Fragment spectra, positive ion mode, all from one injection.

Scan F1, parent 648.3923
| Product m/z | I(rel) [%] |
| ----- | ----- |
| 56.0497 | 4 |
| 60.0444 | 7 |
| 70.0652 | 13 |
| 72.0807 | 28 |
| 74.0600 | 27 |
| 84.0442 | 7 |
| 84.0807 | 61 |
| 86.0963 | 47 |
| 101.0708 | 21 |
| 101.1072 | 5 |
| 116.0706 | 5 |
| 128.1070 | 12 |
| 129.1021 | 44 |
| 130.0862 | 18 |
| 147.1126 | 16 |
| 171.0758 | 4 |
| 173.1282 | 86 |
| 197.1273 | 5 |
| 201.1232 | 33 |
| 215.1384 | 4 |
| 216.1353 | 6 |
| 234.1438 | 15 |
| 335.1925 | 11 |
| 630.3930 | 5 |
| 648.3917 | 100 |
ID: [M+H]+ of C28H53N7O10; a weak lead is CC(C)CC(N)C(=O)NC(CC(C)C)C(=O)NC(C(=O)NC(CO)C(=O)NC(CO)C(=O)NC(CCCCN)C(=O)O)C(C)O or something close to it. Confidence 0.51. Retention time: 3.1 min.

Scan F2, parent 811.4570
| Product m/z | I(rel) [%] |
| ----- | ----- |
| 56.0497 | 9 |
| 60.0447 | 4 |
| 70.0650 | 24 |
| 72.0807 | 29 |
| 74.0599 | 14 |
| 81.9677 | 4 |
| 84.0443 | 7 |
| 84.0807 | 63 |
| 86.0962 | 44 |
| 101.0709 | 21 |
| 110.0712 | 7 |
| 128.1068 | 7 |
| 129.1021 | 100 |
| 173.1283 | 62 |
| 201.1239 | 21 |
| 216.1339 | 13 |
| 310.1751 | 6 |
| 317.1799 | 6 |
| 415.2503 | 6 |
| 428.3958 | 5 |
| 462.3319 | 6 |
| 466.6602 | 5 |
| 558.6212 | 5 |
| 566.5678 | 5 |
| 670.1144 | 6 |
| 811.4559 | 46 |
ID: Fragments with one fitting formula: 86.0962 C5H12N+, 84.0807 C5H10N+, 72.0807 C4H10N+. Commonly read as 86.0962 (leucine or isoleucine immonium), 84.0807 (lysine or pipecolate immonium), though other structures fit. No confident formula. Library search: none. Retention time: 3.6 min.

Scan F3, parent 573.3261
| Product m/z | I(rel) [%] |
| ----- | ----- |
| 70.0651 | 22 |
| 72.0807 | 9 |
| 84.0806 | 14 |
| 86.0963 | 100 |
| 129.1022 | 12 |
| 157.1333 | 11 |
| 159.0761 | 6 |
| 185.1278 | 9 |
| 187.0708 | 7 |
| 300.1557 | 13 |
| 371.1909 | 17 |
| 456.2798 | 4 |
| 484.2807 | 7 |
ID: Best ion formula, uncertain: C25H45N6O9+. This scan alone may not settle the call. Confidence 0.63. Retention time: 3.8 min.

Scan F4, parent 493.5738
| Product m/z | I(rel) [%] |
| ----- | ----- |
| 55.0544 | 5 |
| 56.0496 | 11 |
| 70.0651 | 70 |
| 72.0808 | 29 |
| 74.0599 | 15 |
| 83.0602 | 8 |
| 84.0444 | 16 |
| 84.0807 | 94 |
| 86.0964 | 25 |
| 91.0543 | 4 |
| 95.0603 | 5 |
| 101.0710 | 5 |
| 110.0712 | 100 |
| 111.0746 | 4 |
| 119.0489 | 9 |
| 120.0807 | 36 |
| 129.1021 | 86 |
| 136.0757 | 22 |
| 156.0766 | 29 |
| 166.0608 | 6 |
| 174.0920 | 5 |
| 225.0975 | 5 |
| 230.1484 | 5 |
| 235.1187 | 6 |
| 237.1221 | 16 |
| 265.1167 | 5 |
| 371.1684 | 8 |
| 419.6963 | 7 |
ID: Fragments with one fitting formula: 120.0807 C8H10N+, 84.0807 C5H10N+, 70.0651 C4H8N+. Commonly read as 120.0807 (phenylalanine immonium), 84.0807 (lysine or pipecolate immonium), 70.0651 (proline immonium), though other structures fit. No confident formula. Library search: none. Retention time: 3.9 min.

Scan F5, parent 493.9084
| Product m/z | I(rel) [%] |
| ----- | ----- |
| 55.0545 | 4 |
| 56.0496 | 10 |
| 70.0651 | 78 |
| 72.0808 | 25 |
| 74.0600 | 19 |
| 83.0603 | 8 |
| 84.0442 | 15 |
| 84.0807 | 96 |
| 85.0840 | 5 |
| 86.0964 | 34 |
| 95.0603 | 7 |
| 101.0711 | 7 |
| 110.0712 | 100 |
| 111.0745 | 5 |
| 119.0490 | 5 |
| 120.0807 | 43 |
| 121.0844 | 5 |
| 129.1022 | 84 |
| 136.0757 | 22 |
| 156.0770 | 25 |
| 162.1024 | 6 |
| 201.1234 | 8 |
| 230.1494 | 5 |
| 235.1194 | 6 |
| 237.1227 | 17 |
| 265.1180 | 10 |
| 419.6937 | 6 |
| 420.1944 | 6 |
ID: Fragments with one fitting formula: 120.0807 C8H10N+, 84.0807 C5H10N+, 70.0651 C4H8N+. Commonly read as 120.0807 (phenylalanine immonium), 84.0807 (lysine or pipecolate immonium), 70.0651 (proline immonium), though other structures fit. No confident formula. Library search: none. Retention time: 3.9 min.

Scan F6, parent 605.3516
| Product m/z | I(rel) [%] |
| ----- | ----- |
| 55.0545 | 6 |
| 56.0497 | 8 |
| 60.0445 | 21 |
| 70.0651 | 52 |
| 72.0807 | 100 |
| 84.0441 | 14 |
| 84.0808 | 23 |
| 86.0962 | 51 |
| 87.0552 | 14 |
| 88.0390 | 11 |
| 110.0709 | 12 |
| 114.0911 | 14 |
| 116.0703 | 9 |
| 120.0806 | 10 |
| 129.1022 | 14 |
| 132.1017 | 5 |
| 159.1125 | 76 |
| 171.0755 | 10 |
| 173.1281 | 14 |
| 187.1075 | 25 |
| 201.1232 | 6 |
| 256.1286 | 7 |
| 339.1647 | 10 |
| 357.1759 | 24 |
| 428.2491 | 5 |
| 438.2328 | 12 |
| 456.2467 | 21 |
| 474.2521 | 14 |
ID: C26H49N6O10+; most likely C26H48N6O10 as [M+H]+. No structure assigned. Confidence 0.84. Retention time: 4.1 min.

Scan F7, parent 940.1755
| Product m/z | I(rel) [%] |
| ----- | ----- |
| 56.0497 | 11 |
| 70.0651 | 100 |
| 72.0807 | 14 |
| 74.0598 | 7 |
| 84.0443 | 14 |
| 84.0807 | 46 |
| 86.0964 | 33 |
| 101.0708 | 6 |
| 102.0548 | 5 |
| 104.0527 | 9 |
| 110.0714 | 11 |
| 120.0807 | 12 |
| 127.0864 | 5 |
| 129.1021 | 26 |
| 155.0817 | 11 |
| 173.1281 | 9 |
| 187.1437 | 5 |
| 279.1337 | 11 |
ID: Fragments with one fitting formula: 86.0964 C5H12N+, 84.0807 C5H10N+, 70.0651 C4H8N+. Commonly read as 86.0964 (leucine or isoleucine immonium), 84.0807 (lysine or pipecolate immonium), 70.0651 (proline immonium), though other structures fit. No confident formula. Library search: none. Retention time: 4.5 min.

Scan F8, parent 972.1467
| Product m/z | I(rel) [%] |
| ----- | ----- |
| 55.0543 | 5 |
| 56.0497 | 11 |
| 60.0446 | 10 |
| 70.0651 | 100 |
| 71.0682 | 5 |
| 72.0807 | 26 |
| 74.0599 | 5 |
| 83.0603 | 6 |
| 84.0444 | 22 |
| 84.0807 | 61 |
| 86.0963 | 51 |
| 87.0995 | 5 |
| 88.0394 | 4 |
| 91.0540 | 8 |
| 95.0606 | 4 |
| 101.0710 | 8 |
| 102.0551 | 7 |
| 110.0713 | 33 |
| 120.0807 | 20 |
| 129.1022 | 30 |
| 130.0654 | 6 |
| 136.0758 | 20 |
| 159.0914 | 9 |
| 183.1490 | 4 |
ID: Fragments with one fitting formula: 86.0963 C5H12N+, 84.0807 C5H10N+, 70.0651 C4H8N+. Commonly read as 86.0963 (leucine or isoleucine immonium), 84.0807 (lysine or pipecolate immonium), 70.0651 (proline immonium), though other structures fit. No confident formula. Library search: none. Retention time: 4.9 min.

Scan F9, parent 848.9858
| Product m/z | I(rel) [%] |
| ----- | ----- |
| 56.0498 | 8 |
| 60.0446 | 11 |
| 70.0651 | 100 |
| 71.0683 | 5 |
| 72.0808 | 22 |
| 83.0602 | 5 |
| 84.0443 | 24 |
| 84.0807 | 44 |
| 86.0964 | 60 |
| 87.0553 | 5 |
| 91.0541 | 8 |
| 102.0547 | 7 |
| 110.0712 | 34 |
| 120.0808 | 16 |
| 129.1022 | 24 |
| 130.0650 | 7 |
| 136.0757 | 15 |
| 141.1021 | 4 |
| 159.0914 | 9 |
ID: Fragments with one fitting formula: 86.0964 C5H12N+, 84.0807 C5H10N+, 70.0651 C4H8N+. Commonly read as 86.0964 (leucine or isoleucine immonium), 84.0807 (lysine or pipecolate immonium), 70.0651 (proline immonium), though other structures fit. No confident formula. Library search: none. Retention time: 4.9 min.

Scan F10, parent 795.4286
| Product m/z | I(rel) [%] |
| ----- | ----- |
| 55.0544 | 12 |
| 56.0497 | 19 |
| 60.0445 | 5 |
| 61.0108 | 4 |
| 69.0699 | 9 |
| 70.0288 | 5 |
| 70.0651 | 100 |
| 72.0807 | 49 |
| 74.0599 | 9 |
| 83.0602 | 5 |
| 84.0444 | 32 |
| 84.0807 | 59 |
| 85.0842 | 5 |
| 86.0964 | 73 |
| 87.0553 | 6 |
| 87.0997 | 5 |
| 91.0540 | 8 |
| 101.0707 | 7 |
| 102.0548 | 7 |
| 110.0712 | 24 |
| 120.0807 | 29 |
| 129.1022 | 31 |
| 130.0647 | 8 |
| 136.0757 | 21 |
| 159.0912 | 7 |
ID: Fragments with one fitting formula: 86.0964 C5H12N+, 84.0807 C5H10N+, 70.0651 C4H8N+. Commonly read as 86.0964 (leucine or isoleucine immonium), 84.0807 (lysine or pipecolate immonium), 70.0651 (proline immonium), though other structures fit. No confident formula. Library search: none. Retention time: 5.0 min.

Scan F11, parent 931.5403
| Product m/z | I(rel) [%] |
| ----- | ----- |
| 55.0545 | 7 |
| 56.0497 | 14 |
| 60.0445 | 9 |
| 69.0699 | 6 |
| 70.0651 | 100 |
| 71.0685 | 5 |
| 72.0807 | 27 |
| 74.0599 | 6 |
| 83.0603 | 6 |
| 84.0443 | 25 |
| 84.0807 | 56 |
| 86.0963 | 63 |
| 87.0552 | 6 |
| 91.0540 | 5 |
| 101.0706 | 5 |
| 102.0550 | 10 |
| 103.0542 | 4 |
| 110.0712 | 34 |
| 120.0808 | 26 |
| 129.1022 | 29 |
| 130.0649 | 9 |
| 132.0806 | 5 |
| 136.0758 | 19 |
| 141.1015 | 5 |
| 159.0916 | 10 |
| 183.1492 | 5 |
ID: Fragments with one fitting formula: 86.0963 C5H12N+, 84.0807 C5H10N+, 70.0651 C4H8N+. Commonly read as 86.0963 (leucine or isoleucine immonium), 84.0807 (lysine or pipecolate immonium), 70.0651 (proline immonium), though other structures fit. No confident formula. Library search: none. Retention time: 5.0 min.

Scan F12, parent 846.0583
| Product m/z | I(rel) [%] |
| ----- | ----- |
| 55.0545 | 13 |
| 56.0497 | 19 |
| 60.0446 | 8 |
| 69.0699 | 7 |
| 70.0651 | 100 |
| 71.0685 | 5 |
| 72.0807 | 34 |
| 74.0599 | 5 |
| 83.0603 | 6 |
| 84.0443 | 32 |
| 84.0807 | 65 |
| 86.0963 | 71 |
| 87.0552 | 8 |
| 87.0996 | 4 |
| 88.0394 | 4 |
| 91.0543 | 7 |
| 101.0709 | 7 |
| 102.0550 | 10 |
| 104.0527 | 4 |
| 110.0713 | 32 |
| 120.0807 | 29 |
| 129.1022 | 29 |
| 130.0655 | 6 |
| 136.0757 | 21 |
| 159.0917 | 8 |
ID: Fragments with one fitting formula: 86.0963 C5H12N+, 84.0807 C5H10N+, 70.0651 C4H8N+. Commonly read as 86.0963 (leucine or isoleucine immonium), 84.0807 (lysine or pipecolate immonium), 70.0651 (proline immonium), though other structures fit. No confident formula. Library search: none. Retention time: 5.0 min.

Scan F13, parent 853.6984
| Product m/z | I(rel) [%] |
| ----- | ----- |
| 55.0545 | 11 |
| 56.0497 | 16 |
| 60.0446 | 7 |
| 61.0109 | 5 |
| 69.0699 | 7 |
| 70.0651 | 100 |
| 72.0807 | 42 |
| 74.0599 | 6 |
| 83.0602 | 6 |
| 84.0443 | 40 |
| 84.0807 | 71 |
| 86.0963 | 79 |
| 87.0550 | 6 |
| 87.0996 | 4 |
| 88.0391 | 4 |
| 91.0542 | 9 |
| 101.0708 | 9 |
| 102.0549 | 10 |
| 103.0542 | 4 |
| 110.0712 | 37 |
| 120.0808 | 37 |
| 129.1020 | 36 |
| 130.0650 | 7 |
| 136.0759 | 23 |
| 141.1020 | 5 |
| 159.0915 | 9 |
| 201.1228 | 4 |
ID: Fragments with one fitting formula: 86.0963 C5H12N+, 84.0807 C5H10N+, 70.0651 C4H8N+. Commonly read as 86.0963 (leucine or isoleucine immonium), 84.0807 (lysine or pipecolate immonium), 70.0651 (proline immonium), though other structures fit. No confident formula. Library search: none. Retention time: 5.0 min.

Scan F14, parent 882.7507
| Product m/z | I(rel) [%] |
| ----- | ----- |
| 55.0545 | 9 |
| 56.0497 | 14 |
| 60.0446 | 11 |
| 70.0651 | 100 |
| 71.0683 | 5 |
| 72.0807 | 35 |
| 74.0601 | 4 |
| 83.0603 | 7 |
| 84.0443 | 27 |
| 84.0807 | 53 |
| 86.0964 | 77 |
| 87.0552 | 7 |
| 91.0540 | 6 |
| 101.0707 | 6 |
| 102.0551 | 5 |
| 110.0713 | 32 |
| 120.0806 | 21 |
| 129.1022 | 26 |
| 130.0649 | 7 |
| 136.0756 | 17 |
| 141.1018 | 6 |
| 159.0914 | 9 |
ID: Fragments with one fitting formula: 86.0964 C5H12N+, 84.0807 C5H10N+, 70.0651 C4H8N+. Commonly read as 86.0964 (leucine or isoleucine immonium), 84.0807 (lysine or pipecolate immonium), 70.0651 (proline immonium), though other structures fit. No confident formula. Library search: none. Retention time: 5.0 min.

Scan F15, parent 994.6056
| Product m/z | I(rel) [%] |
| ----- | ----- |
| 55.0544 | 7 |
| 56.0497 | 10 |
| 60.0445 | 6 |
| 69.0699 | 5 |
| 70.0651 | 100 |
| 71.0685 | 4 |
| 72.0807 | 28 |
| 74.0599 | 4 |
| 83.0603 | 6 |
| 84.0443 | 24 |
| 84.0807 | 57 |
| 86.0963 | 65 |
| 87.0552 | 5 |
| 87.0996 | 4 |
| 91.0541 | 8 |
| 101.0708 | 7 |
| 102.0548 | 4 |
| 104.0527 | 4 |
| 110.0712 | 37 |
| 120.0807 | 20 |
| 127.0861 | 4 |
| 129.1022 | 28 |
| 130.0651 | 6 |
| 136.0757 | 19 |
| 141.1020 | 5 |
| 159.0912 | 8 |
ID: Fragments with one fitting formula: 86.0963 C5H12N+, 84.0807 C5H10N+, 70.0651 C4H8N+. Commonly read as 86.0963 (leucine or isoleucine immonium), 84.0807 (lysine or pipecolate immonium), 70.0651 (proline immonium), though other structures fit. No confident formula. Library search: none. Retention time: 5.0 min.

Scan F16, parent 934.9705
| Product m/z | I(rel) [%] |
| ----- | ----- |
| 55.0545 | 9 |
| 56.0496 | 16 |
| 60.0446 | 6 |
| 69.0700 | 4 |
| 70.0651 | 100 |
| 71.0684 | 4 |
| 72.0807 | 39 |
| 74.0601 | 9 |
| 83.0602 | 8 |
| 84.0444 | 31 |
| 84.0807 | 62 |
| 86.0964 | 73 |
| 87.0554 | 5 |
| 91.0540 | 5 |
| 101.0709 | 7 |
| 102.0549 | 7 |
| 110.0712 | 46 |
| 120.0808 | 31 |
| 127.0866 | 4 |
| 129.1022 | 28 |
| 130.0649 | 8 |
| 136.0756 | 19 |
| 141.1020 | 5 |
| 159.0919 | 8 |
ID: Fragments with one fitting formula: 86.0964 C5H12N+, 84.0807 C5H10N+, 70.0651 C4H8N+. Commonly read as 86.0964 (leucine or isoleucine immonium), 84.0807 (lysine or pipecolate immonium), 70.0651 (proline immonium), though other structures fit. No confident formula. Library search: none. Retention time: 5.0 min.

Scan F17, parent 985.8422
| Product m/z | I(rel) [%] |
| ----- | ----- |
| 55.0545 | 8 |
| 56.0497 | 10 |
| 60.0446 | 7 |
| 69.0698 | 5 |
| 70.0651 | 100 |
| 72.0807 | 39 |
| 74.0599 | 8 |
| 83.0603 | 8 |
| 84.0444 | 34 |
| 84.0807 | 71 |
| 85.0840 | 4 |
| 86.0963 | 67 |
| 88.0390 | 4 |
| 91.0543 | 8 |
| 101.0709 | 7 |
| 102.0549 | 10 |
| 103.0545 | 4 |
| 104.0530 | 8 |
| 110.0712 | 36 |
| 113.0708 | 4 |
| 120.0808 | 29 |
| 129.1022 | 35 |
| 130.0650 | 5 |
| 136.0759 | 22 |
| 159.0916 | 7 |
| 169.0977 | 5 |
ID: Fragments with one fitting formula: 86.0963 C5H12N+, 84.0807 C5H10N+, 70.0651 C4H8N+. Commonly read as 86.0963 (leucine or isoleucine immonium), 84.0807 (lysine or pipecolate immonium), 70.0651 (proline immonium), though other structures fit. No confident formula. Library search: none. Retention time: 5.0 min.

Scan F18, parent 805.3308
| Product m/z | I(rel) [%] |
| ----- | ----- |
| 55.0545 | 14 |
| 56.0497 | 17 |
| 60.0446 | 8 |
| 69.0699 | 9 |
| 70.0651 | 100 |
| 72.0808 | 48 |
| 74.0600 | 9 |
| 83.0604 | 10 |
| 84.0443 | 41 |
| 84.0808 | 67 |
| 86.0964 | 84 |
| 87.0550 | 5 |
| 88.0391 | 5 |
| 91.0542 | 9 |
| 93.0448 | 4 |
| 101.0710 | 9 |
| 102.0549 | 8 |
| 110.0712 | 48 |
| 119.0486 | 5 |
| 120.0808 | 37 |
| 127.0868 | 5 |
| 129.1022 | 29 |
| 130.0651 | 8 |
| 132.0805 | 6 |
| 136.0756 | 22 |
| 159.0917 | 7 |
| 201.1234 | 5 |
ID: Fragments with one fitting formula: 86.0964 C5H12N+, 84.0808 C5H10N+, 70.0651 C4H8N+. Commonly read as 86.0964 (leucine or isoleucine immonium), 84.0808 (lysine or pipecolate immonium), 70.0651 (proline immonium), though other structures fit. No confident formula. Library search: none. Retention time: 5.0 min.

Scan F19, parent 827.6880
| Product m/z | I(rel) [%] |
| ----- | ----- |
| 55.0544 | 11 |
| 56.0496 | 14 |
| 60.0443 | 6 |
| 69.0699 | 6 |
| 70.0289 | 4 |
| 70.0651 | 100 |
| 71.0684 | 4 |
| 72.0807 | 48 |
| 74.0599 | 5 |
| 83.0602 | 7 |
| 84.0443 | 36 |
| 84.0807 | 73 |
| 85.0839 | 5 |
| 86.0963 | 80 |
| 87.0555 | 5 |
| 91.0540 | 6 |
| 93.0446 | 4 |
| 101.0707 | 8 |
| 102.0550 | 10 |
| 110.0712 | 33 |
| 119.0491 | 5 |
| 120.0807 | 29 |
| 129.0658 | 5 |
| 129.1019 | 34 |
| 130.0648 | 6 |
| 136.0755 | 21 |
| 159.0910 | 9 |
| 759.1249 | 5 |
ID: Fragments with one fitting formula: 86.0963 C5H12N+, 84.0807 C5H10N+, 70.0651 C4H8N+. Commonly read as 86.0963 (leucine or isoleucine immonium), 84.0807 (lysine or pipecolate immonium), 70.0651 (proline immonium), though other structures fit. No confident formula. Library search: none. Retention time: 5.0 min.

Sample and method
Organism or sample type: Mus musculus
Acquired on: Q Exactive
Study: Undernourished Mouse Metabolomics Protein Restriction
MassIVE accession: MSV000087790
